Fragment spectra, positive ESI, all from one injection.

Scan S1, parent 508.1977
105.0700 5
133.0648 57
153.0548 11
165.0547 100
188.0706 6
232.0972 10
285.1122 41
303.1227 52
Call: Tentative formulas, best first: C28H30NO8+, score 0.85. Under C28H30NO8+: peaks explained: 303.1227 C17H19O5+, 285.1122 C17H17O4+, 232.0972 C13H14NO3+, 188.0706 C11H10NO2+, 165.0547 C9H9O3+, 153.0548 C8H9O3+, 133.0648 C9H9O+, 105.0700 C8H9+. It comes off at 4.1 min.

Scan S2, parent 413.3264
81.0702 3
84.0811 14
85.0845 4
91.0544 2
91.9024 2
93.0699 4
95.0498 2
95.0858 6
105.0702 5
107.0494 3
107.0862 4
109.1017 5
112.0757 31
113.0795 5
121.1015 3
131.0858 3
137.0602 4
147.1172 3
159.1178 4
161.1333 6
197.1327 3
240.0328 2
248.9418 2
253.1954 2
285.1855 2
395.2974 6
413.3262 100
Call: By mass alone: 147.1172 C11H15+, 137.0602 C8H9O2+, 131.0858 C10H11+, 112.0757 C6H10NO+, 109.1017 C8H13+, 107.0494 C7H7O+, 105.0702 C8H9+, 95.0858 C7H11+, 93.0699 C7H9+, 91.0544 C7H7+, 84.0811 C5H10N+, 81.0702 C6H9+. It comes off at 4.1 min.

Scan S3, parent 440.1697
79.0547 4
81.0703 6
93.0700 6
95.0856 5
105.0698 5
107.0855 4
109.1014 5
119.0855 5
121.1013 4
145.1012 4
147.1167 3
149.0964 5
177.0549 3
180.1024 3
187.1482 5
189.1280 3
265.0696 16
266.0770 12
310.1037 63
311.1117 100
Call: By mass alone: 149.0964 C10H13O+, 105.0698 C8H9+, 95.0856 C7H11+, 93.0700 C7H9+, 81.0703 C6H9+. It comes off at 4.3 min.

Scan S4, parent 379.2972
72.0811 43 C4H10N+
79.0543 7 C6H7+
81.0701 22 C6H9+
86.0601 5 C4H8NO+
91.0542 7 C7H7+
93.0697 8 C7H9+
95.0855 8 C7H11+
105.0701 7 C8H9+
107.0851 5 C8H11+
109.1015 5 C8H13+
117.0697 5 C9H9+
119.0856 4 C9H11+
129.0698 9 C10H9+
131.0860 7 C10H11+
133.0650 10 C9H9O+
143.0857 5 C11H11+
147.0805 15 C10H11O+
151.0754 7 C9H11O2+
157.1018 8 C12H13+
161.0960 4 C11H13O+
163.0759 11 C10H11O2+
171.1160 5 C13H15+
175.0750 5 C11H11O2+
175.1116 5 C12H15O+
175.1479 7 C13H19+
191.1070 7 C12H15O2+
203.1068 8 C13H15O2+
227.1799 5
245.1906 11 C17H25O+
255.1746 9
266.7621 5
273.1846 10
290.2111 11 C18H28NO2+ (C4H11NO lost)
344.2581 32 C22H34NO2+ (H2O + NH3 lost)
361.2849 100 C22H37N2O2+ (H2O lost)
379.2975 21 C22H39N2O3+ precursor
Call: Likely formula C22H38N2O3 ([M+H]+, ion C22H39N2O3+). Estimated probability 0.72. It comes off at 4.0 min.

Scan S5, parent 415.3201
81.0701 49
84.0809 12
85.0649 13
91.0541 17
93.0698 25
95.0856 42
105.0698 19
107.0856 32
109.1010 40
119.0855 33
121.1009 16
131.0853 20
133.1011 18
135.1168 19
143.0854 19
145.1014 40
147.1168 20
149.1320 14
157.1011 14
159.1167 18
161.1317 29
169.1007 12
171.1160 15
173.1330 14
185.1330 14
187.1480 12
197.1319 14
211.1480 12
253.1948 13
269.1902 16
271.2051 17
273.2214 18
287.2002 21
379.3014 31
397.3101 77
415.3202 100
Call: Precursor loses H2O to 397.3101. By mass alone: 173.1330 C13H17+, 169.1007 C13H13+, 159.1167 C12H15+, 157.1011 C12H13+, 149.1320 C11H17+, 147.1168 C11H15+, 145.1014 C11H13+, 143.0854 C11H11+, 133.1011 C10H13+, 131.0853 C10H11+, 119.0855 C9H11+, 109.1010 C8H13+, 107.0856 C8H11+, 105.0698 C8H9+, 95.0856 C7H11+, 93.0698 C7H9+, 91.0541 C7H7+, 85.0649 C5H9O+, 84.0809 C5H10N+, 81.0701 C6H9+. It comes off at 4.3 min.

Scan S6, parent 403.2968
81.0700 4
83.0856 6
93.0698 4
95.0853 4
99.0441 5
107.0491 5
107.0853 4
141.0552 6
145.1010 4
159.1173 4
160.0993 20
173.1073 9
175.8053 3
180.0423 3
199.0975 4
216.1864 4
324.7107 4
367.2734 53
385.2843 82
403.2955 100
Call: Ion formula probably C27H40NaO+. This ion alone may not settle the call. It comes off at 4.0 min.

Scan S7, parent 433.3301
79.0544 9 C6H7+
81.0700 22 C6H9+
84.0808 7
91.0541 9 C7H7+
93.0699 14 C7H9+
95.0856 27 C7H11+
105.0697 15 C8H9+
107.0857 21 C8H11+
109.1012 43 C8H13+
119.0855 16 C9H11+
121.1013 13
123.1169 7 C9H15+
131.0853 9 C10H11+
133.1013 16 C10H13+
135.1164 7
143.0859 7 C11H11+
145.1012 20 C11H13+
147.1170 12 C11H15+
149.1323 7 C11H17+
157.1013 12 C12H13+
159.1167 17 C12H15+
161.1325 12 C12H17+
171.1171 10 C13H15+
173.1322 12 C13H17+
183.1165 8 C14H15+
197.1327 7 C15H17+
199.1477 7 C15H19+
201.1637 7 C15H21+
213.1637 7 C16H21+
225.1643 8 C17H21+
251.1794 8
253.1951 9
379.2982 21
397.3103 39 C27H41O2+ (2 H2O lost)
415.3248 100
433.3319 49 C27H45O4+ precursor
Call: The ion is C27H45O4+. Estimated probability 1.00. It comes off at 4.2 min.

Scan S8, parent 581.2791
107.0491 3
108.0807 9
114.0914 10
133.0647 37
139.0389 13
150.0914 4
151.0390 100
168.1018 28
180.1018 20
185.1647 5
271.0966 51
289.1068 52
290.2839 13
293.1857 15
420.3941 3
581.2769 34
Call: By mass alone: 139.0389 C7H7O3+, 114.0914 C6H12NO+, 108.0807 C7H10N+. It comes off at 4.2 min.

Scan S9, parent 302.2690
70.0656 6 C4H8N+
71.0858 6 C5H11+
81.0701 55 C6H9+
83.0855 20 C6H11+
84.0808 26 C5H10N+
86.0965 100 C5H12N+
90.0553 6 C3H8NO2+
95.0494 7 C6H7O+
95.0856 58 C7H11+
97.1013 11 C7H13+
103.0542 8 C8H7+
109.1013 33 C8H13+
112.0758 55 C6H10NO+
123.0441 83
123.1169 15 C9H15+
131.0492 26
137.1327 5 C10H17+
138.0913 14 C8H12NO+
149.0599 28
151.0990 5
171.0812 26
175.0756 15
180.1380 21
181.0653 7
189.0910 27
199.0752 10
217.0857 10
224.2373 67 C15H30N+ (C2H6O3 lost)
237.9091 8
242.2481 51 C15H32NO+ (C2H4O2 lost)
243.1490 39
257.1680 5
284.2596 18
284.2956 11
287.1396 6
302.2697 16 C17H36NO3+ precursor
Call: Ion formula probably C17H36NO3+. Estimated probability 0.80. It comes off at 4.3 min.

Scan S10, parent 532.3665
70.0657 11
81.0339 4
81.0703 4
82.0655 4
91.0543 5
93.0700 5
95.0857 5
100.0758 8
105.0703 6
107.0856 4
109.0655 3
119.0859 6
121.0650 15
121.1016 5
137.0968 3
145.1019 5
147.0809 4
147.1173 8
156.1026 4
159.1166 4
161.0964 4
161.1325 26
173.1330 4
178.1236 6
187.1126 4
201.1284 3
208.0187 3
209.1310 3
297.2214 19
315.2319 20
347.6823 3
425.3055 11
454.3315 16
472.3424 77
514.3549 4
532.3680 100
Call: By mass alone: 161.1325 C12H17+, 147.1173 C11H15+, 121.0650 C8H9O+, 119.0859 C9H11+, 105.0703 C8H9+, 100.0758 C5H10NO+, 95.0857 C7H11+, 93.0700 C7H9+, 91.0543 C7H7+, 82.0655 C5H8N+, 81.0703 C6H9+. It comes off at 4.3 min.

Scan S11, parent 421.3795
81.0700 5 C6H9+
83.0492 7 C5H7O+
84.0809 21 C5H10N+
86.0965 100 C5H12N+
95.0857 4
128.1069 6 C7H14NO+
130.0652 18 C9H8N+
131.0683 7
150.1280 3
166.0859 6 C9H12NO2+
295.1453 6
296.1478 14
304.2987 16
321.3270 6 C21H41N2+
336.2911 5
345.3267 5 C23H41N2+ (C3H8O2 lost)
421.3790 42 C26H49N2O2+ precursor
Call: Ion formula probably C26H49N2O2+. Estimated probability 0.66. It comes off at 4.0 min.

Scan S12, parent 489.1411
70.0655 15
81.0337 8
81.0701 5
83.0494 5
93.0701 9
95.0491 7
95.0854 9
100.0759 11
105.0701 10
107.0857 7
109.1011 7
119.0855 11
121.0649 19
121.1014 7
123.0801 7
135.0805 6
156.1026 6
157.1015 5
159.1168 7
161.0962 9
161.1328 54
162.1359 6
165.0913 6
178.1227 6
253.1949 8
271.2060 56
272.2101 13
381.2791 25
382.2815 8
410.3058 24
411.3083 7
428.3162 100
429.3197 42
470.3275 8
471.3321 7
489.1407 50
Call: The ion is C22H27ClN2NaO7+. This ion alone may not settle the call. It comes off at 4.3 min.

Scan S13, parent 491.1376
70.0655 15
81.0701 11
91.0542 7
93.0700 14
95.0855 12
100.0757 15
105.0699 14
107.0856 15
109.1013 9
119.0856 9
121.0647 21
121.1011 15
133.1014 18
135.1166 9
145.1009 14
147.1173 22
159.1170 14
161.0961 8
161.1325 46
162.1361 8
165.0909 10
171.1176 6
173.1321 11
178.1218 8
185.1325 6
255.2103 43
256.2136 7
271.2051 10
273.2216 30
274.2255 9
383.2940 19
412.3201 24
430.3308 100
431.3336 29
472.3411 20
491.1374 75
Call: By mass alone: 173.1321 C13H17+, 161.1325 C12H17+, 159.1170 C12H15+, 147.1173 C11H15+, 145.1009 C11H13+, 133.1014 C10H13+, 121.0647 C8H9O+, 119.0856 C9H11+, 109.1013 C8H13+, 107.0856 C8H11+, 105.0699 C8H9+, 100.0757 C5H10NO+, 95.0855 C7H11+, 93.0700 C7H9+, 91.0542 C7H7+, 81.0701 C6H9+, 70.0655 C4H8N+. It comes off at 4.3 min.

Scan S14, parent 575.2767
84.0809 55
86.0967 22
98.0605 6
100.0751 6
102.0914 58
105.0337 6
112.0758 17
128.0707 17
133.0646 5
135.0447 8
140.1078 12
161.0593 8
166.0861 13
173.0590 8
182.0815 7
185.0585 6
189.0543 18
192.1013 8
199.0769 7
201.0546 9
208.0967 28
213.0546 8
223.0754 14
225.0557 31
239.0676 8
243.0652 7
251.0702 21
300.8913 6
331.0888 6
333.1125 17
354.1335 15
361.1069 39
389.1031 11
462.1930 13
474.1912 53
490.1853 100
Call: Tentative formulas, best first: C33H39N2O7+, score 0.10. By mass alone: 128.0707 C6H10NO2+, 112.0758 C6H10NO+, 102.0914 C5H12NO+, 98.0605 C5H8NO+, 86.0967 C5H12N+, 84.0809 C5H10N+. It comes off at 4.0 min.

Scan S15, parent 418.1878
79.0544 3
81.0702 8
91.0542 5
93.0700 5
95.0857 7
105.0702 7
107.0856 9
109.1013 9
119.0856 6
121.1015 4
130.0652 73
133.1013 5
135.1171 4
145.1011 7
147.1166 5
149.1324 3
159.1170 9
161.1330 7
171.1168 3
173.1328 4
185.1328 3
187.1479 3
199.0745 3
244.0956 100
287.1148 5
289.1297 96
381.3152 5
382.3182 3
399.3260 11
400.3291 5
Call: By mass alone: 161.1330 C12H17+, 159.1170 C12H15+, 147.1166 C11H15+, 145.1011 C11H13+, 130.0652 C9H8N+, 119.0856 C9H11+, 109.1013 C8H13+, 107.0856 C8H11+, 105.0702 C8H9+, 95.0857 C7H11+, 93.0700 C7H9+, 81.0702 C6H9+. It comes off at 4.3 min.

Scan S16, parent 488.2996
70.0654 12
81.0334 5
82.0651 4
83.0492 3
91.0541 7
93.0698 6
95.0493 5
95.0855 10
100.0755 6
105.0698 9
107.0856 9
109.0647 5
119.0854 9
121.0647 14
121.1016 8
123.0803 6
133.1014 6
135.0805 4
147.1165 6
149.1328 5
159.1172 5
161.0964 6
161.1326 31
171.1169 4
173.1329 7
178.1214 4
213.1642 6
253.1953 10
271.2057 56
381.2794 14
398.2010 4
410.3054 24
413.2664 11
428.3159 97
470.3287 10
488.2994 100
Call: The ion is C26H43NNaO6+. This ion alone may not settle the call. It comes off at 4.2 min.

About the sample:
The study covers: Homo sapiens, Solanum lycopersicum
MS platform: Q Exactive
Preparation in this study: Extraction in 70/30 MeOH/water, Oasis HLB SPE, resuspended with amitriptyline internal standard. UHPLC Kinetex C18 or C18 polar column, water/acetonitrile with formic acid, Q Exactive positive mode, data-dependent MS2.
This injection: group: mixture percent fecal 1_fecal 2_tomato_serum: 50_50_0_0; method: C18-polar chromatography, positive mode, Q Exactive; extract: 70/30 methanol/water, SPE; material: mixture of extracts
Data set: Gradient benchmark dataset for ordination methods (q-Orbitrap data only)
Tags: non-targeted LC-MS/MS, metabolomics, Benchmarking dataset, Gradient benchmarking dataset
